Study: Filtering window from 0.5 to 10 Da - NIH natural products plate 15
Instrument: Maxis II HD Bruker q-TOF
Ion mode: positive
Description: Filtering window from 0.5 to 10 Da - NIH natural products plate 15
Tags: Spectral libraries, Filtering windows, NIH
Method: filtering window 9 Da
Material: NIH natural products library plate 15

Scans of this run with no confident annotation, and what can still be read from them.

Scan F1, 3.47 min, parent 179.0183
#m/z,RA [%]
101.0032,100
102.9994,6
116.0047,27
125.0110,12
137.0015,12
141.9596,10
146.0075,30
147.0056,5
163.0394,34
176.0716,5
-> The ion is C4H12NaO2S2+. A better scan would help confirm this. Some main peaks are unassigned, so the spectrum may be mixed.

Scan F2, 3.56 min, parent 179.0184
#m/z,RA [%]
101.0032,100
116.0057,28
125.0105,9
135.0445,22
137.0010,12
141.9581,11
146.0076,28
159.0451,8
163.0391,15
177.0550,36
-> The ion is C4H12NaO2S2+. A better scan would help confirm this.

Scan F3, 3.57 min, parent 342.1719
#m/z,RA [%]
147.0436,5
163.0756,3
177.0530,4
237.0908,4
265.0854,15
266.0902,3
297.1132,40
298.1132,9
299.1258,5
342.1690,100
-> Ion formula probably C20H24NO4+. A better scan would help confirm this. Estimated probability 0.78.
Assigned peaks: 342.1690: C20H24NO4+ (precursor); 297.1132: C18H17O4+ (C2H7N lost); 265.0854: C17H13O3+ (C3H11NO lost); 237.0908: C16H13O2+; 163.0756: C10H11O2+; 147.0436: C9H7O2+

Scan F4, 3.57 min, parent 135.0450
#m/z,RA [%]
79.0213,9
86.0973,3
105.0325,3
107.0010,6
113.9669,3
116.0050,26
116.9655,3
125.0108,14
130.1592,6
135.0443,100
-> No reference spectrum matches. Formula: undetermined.

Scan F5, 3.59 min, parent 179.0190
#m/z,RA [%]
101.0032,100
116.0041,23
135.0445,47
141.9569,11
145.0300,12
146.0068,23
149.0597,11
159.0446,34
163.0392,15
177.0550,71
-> The ion is C4H12NaO2S2+. A better scan would help confirm this. Some main peaks are unassigned, so the spectrum may be mixed.

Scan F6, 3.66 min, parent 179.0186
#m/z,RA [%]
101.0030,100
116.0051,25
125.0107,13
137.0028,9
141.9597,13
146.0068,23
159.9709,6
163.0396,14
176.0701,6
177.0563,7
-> The ion is C4H12NaO2S2+. A better scan would help confirm this. Estimated probability 0.91.
Assigned peaks: 101.0030: C2H6NaOS+ (C2H6OS lost)

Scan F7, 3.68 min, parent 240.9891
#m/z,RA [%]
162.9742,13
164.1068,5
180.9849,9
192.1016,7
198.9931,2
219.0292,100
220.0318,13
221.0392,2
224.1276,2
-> Reads as inorganic or metal-containing ion. A better scan would help confirm this. Estimated probability 0.77.

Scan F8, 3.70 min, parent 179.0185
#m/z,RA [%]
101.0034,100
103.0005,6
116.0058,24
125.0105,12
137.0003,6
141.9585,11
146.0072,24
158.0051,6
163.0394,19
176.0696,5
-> The ion is C4H12NaO2S2+. A better scan would help confirm this. Estimated probability 0.91.
Assigned peaks: 101.0034: C2H6NaOS+ (C2H6OS lost)

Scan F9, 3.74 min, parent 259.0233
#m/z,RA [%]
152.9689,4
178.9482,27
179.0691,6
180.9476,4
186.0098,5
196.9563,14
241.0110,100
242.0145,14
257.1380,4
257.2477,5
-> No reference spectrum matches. Ranked ion formulas (unconfirmed): C11H8NaO6+, score 0.16; C8H12KO7+, score 0.15; C6H12O9P+, score 0.12. Losses from the precursor: H2O to 241.0110.

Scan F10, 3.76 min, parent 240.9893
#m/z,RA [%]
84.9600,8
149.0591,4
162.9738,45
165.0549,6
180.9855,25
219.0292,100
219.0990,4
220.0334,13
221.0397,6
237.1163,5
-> Reads as inorganic or metal-containing ion. A better scan would help confirm this. Estimated probability 0.78.

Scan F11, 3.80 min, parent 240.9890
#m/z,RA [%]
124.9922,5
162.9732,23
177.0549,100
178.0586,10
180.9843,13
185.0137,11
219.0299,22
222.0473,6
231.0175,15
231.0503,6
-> Reads as inorganic or metal-containing ion. A better scan would help confirm this. Estimated probability 0.78.

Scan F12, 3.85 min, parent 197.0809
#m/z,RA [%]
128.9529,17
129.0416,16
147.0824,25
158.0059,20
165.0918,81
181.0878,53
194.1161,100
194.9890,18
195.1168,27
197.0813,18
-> The ion is C10H13O4+. A better scan would help confirm this. Some main peaks are unassigned, so the spectrum may be mixed.

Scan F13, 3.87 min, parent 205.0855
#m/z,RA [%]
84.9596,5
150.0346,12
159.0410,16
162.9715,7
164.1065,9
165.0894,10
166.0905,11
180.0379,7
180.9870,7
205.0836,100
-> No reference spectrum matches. Formula: undetermined.

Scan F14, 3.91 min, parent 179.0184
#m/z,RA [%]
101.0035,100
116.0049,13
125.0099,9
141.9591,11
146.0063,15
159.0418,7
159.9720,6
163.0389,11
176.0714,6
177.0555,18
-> The ion is C4H12NaO2S2+. A better scan would help confirm this. Estimated probability 0.91.
Assigned peaks: 125.0099: C3H9OS2+ (CH3NaO lost); 101.0035: C2H6NaOS+ (C2H6OS lost)

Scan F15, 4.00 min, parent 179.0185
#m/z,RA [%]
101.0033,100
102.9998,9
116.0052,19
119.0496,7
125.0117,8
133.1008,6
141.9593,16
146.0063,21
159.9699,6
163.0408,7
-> The ion is C4H12NaO2S2+. A better scan would help confirm this. Estimated probability 0.91.
Assigned peaks: 101.0033: C2H6NaOS+ (C2H6OS lost)
